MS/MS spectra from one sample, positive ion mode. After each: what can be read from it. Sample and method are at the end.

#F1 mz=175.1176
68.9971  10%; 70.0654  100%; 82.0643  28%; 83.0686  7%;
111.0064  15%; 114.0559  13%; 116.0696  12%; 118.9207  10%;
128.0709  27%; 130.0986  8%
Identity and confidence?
Ion C6H15N4O2+, likely [M+H]+ of C6H14N4O2; structure open. It comes off at 0.3 min.
Peak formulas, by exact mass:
- 116.0696 = C5H10NO2+
- 82.0643 = C5H8N+
- 70.0654 = C4H8N+
- 68.9971 = C3HO2+
Possible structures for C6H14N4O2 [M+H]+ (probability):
- Arginine, NC(N)=NCCCC(N)C(=O)O 28%
- something else 72%

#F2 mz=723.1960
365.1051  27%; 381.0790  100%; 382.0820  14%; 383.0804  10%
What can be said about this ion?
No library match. Formula: undetermined. It comes off at 0.3 min.

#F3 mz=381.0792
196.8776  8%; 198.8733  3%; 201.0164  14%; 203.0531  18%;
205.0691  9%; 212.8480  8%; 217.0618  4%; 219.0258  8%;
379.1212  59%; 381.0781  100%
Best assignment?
Ion formula probably C15H18NaO10+. This scan alone may not settle the call. It comes off at 0.2 min.

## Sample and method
Source given for the study: food metagenome
Mass spectrometer: maXis
Preparation in this study: Food powders extracted with ethanol or methanol (10x dilution); C18 reversed-phase UHPLC, Bruker maXis Impact QTOF, positive mode LC-MS/MS.
Run details: extract: methanol; material: corn-soy-whey blend; method: C18 RP-UHPLC maXis positive
Project: Peanut powders and RUSF
